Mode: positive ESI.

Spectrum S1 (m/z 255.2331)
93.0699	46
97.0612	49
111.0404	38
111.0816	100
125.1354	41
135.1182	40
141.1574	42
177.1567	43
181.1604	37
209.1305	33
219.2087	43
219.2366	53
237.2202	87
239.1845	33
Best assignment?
C16H31O2+; most likely C16H30O2 as [M+H]+. No structure assigned. Much of the strong signal is not assigned to this ion. tR 6.1 min.

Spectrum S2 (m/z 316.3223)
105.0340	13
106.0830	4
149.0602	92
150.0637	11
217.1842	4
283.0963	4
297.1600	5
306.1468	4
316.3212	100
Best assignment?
Best ion formula, uncertain: C19H42NO2+. This scan alone may not settle the call. tR 5.5 min.

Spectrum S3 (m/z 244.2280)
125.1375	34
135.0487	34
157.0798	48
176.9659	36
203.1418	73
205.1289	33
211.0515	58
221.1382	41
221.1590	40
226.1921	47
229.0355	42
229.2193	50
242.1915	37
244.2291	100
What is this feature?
Best ion formula, uncertain: C14H30NO2+. This scan alone may not settle the call. Much of the strong signal is not assigned to this ion. tR 5.5 min.

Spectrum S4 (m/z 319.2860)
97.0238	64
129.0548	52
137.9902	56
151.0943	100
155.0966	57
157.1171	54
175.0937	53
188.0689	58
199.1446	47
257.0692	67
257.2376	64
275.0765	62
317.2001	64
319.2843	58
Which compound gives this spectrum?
Best ion formula, uncertain: C18H39O4+. This scan alone may not settle the call. Much of the strong signal is not assigned to this ion. tR 6.0 min.

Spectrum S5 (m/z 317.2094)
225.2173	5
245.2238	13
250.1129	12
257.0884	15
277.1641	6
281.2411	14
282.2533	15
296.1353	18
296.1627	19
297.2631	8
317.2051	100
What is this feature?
Best ion formula, uncertain: C18H30NaO3+. This ion alone may not settle the call. tR 6.3 min.

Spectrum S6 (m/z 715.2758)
117.0563	11 (C5H9O3+)
137.0615	20
137.8219	9
145.0269	23 (C9H5O2+)
174.0655	12
177.0555	100 (C10H9O3+)
178.0567	9
189.0920	11 (C12H13O2+)
203.1038	10
325.1365	9
327.1617	14
353.1280	10 (C28H17+)
521.2222	10 (C30H33O8+)
713.3766	32
Best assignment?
Best ion formula, uncertain: C40H43O12+. Estimated probability 0.57. tR 5.3 min.
Candidates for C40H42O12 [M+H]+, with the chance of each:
- COc1cc(C=CC(=O)OCC(Cc2ccc(O)c(OC)c2)C(COC(=O)C=Cc2ccc(O)c(OC)c2)Cc2ccc(O)c(OC)c2)ccc1O 0.38
- COc1ccc(C=CC(=O)OCC(Cc2ccc(O)c(OC)c2)C(COC(=O)C=Cc2ccc(O)c(OC)c2)Cc2ccc(O)c(OC)c2)cc1O 0.11
- none of these 0.51

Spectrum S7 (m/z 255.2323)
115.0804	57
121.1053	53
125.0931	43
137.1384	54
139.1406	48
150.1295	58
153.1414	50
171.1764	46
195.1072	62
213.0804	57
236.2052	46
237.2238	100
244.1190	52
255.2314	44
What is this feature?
Best ion formula, uncertain: C16H31O2+. This scan alone may not settle the call. Much of the strong signal is not assigned to this ion. tR 6.0 min.

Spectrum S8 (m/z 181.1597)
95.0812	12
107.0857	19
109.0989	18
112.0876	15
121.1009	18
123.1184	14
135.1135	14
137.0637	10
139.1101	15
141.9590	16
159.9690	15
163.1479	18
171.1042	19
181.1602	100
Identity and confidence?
Best ion formula, uncertain: C12H21O+. tR 5.4 min.

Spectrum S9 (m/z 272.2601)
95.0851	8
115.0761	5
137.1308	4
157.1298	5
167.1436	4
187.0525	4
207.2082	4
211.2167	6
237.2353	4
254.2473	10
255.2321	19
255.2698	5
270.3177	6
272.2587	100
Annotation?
Best ion formula, uncertain: C16H34NO2+. tR 6.1 min.

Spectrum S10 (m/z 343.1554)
105.0336	27 (C7H5O+)
106.0429	10
125.0552	7
163.0756	100 (C10H11O2+)
164.0818	18
185.0192	8
240.2505	7
268.1178	8
296.2992	10
303.7388	10
308.2261	10
324.1749	9
341.2645	7
341.3551	7
Which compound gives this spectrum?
Tentatively Di(propylene glycol) dibenzoate, CC(COCC(C)OC(=O)c1ccccc1)OC(=O)c1ccccc1 (C20H22O5, [M+H]+). Estimated probability 0.59. tR 6.0 min.
Candidates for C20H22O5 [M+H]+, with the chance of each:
- Di(propylene glycol) dibenzoate, CC(COCC(C)OC(=O)c1ccccc1)OC(=O)c1ccccc1 0.59
- 2-(2-benzoyloxypropoxy)propyl benzoate, CC(COC(=O)c1ccccc1)OCC(C)OC(=O)c1ccccc1 0.08
- 3-(3-benzoyloxypropoxy)propyl benzoate, O=C(OCCCOCCCOC(=O)c1ccccc1)c1ccccc1 0.07
- none of these 0.26

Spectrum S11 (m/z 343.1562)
105.0337	26 (C7H5O+)
163.0763	100 (C10H11O2+)
164.0793	16
Best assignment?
Tentatively Di(propylene glycol) dibenzoate, CC(COCC(C)OC(=O)c1ccccc1)OC(=O)c1ccccc1 (C20H22O5, [M+H]+). Estimated probability 0.61. tR 6.2 min.
Candidates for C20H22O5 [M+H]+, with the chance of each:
- Di(propylene glycol) dibenzoate, CC(COCC(C)OC(=O)c1ccccc1)OC(=O)c1ccccc1 0.61
- 2-(2-benzoyloxypropoxy)propyl benzoate, CC(COC(=O)c1ccccc1)OCC(C)OC(=O)c1ccccc1 0.11
- 3-(3-benzoyloxypropoxy)propyl benzoate, O=C(OCCCOCCCOC(=O)c1ccccc1)c1ccccc1 0.10
- 2-(1-benzoyloxypropan-2-yloxy)propyl benzoate, CC(COC(=O)c1ccccc1)OC(C)COC(=O)c1ccccc1 0.09
- none of these 0.09

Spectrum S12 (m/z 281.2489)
85.1070	46
95.0838	63 (C7H11+)
97.0631	72 (C6H9O+)
97.1006	80 (C7H13+)
111.1169	63 (C8H15+)
119.0823	39
123.0755	46
137.1079	50
163.1486	45 (C12H19+)
179.1784	45 (C13H23+)
245.2280	100 (C18H29+)
246.2292	50
263.2393	68 (C18H31O+)
281.2499	80 (C18H33O2+ precursor)
Which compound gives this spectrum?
Best ion formula, uncertain: C18H33O2+. Estimated probability 0.85. tR 6.3 min.

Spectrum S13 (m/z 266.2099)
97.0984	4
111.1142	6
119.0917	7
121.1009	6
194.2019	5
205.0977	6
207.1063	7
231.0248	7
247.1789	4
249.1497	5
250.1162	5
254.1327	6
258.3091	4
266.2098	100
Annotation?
Best ion formula, uncertain: C14H29NNaO2+. This ion alone may not settle the call. tR 5.3 min.

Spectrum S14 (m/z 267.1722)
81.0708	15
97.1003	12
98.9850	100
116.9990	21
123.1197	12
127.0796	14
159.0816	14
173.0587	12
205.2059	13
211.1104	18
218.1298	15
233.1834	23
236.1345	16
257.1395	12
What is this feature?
Tentatively Tributyl phosphate, CCCCOP(=O)(OCCCC)OCCCC or a related isomer (C12H27O4P, [M+H]+). tR 5.9 min.

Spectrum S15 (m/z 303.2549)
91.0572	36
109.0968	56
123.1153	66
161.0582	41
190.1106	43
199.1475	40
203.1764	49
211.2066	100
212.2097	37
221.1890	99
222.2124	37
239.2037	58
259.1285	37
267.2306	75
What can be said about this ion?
Best ion formula, uncertain: C17H35O4+. Much of the strong signal is not assigned to this ion. tR 5.9 min.

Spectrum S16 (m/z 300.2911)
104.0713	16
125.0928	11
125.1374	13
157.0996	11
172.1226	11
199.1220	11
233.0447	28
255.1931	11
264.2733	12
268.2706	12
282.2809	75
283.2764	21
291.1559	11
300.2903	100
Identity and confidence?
Best ion formula, uncertain: C18H38NO2+. tR 5.5 min.

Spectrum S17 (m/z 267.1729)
98.9846	100 (H4O4P+)
99.0813	8 (C6H11O+)
116.9966	8
123.1241	8
135.1203	7
155.0458	31 (C4H12O4P+)
156.0463	5
175.0621	5
183.1398	5
211.1092	17 (C8H20O4P+)
212.1167	5
243.0626	5
245.1054	6
246.1472	8
Best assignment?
Likely Tributyl phosphate, CCCCOP(=O)(OCCCC)OCCCC (C12H27O4P, [M+H]+). Likely class: Organic phosphoric acids and derivatives. Estimated probability 0.88. tR 5.9 min.
Candidates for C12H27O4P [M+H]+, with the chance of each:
- Tributyl phosphate, CCCCOP(=O)(OCCCC)OCCCC 0.88
- none of these 0.12

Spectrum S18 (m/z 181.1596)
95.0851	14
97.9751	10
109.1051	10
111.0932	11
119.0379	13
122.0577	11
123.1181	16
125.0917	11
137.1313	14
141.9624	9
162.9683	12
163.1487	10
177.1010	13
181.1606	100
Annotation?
Best ion formula, uncertain: C12H21O+. tR 5.4 min.

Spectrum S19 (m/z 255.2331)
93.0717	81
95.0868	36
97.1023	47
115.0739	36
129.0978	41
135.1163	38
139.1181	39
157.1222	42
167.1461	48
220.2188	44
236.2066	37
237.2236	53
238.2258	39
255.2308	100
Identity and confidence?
Best ion formula, uncertain: C16H31O2+. Much of the strong signal is not assigned to this ion. tR 5.8 min.

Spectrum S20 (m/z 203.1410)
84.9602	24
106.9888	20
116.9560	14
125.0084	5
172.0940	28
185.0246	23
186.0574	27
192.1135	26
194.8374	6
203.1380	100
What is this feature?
Best ion formula, uncertain: C12H20NaO+. This ion alone may not settle the call. Much of the strong signal is not assigned to this ion. tR 5.4 min.

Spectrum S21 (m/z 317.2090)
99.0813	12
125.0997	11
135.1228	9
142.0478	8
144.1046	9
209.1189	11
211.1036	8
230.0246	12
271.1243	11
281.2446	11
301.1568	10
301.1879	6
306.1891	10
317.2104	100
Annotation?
Best ion formula, uncertain: C18H30NaO3+. This ion alone may not settle the call. tR 6.2 min.

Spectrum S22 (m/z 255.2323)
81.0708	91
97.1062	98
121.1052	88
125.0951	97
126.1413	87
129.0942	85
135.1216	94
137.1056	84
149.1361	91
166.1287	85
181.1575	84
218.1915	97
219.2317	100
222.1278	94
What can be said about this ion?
Best ion formula, uncertain: C16H31O2+. Much of the strong signal is not assigned to this ion. tR 5.9 min.

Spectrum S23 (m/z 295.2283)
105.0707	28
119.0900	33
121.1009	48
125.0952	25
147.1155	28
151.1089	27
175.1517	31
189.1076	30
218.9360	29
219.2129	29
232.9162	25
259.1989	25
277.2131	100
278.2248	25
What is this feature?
Best ion formula, uncertain: C18H31O3+. Much of the strong signal is not assigned to this ion. tR 6.3 min.

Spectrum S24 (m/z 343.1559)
105.0345	24 (C7H5O+)
163.0764	100 (C10H11O2+)
164.0790	14
Identity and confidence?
Tentatively Di(propylene glycol) dibenzoate, CC(COCC(C)OC(=O)c1ccccc1)OC(=O)c1ccccc1 (C20H22O5, [M+H]+). Estimated probability 0.61. tR 6.2 min.
Candidates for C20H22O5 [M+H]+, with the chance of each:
- Di(propylene glycol) dibenzoate, CC(COCC(C)OC(=O)c1ccccc1)OC(=O)c1ccccc1 0.61
- 2-(2-benzoyloxypropoxy)propyl benzoate, CC(COC(=O)c1ccccc1)OCC(C)OC(=O)c1ccccc1 0.11
- 3-(3-benzoyloxypropoxy)propyl benzoate, O=C(OCCCOCCCOC(=O)c1ccccc1)c1ccccc1 0.10
- 2-(1-benzoyloxypropan-2-yloxy)propyl benzoate, CC(COC(=O)c1ccccc1)OC(C)COC(=O)c1ccccc1 0.09
- none of these 0.09

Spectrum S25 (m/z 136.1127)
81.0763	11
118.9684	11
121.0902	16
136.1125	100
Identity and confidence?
Best ion formula, uncertain: C9H14N+. This scan alone may not settle the call. tR 5.4 min.

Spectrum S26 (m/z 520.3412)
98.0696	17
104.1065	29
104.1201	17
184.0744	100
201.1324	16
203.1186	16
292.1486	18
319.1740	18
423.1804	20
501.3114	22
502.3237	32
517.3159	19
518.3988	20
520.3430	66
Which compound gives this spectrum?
Best ion formula, uncertain: C26H51NO7P+. tR 5.7 min.

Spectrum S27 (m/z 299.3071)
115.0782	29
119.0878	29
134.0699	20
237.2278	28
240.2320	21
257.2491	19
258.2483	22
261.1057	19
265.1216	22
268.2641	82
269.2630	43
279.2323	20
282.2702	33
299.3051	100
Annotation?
Best ion formula, uncertain: C18H39N2O+. This scan alone may not settle the call. Much of the strong signal is not assigned to this ion. tR 5.3 min.

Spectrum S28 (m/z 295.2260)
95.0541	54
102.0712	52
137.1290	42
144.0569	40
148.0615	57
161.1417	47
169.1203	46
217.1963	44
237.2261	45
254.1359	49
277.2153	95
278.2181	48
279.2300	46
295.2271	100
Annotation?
Best ion formula, uncertain: C18H31O3+. Much of the strong signal is not assigned to this ion. tR 6.3 min.

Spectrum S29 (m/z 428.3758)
309.2804	100 (C20H37O2+)
310.2829	20
311.2911	5 (C20H39O2+)
425.1892	4
426.3593	7
428.3734	83 (C25H50NO4+ precursor)
Annotation?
Tentatively CCCCCCCCC=CCCCCCCCC(=O)OCC[N+](C)(CCO)CCO or a related isomer (C25H50NO4, [M]+). Estimated probability 0.54. tR 6.3 min.
Candidates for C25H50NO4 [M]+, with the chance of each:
- CCCCCCCCC=CCCCCCCCC(=O)OCC[N+](C)(CCO)CCO 0.54
- none of these 0.46

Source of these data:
Source: Homo sapiens
Instrument: maXis
Sample: time: 4 months after first collection (Time2); method: maXis Impact, ESI positive; material: phone surface swab; extract: ethanol-water (1:1)
Study: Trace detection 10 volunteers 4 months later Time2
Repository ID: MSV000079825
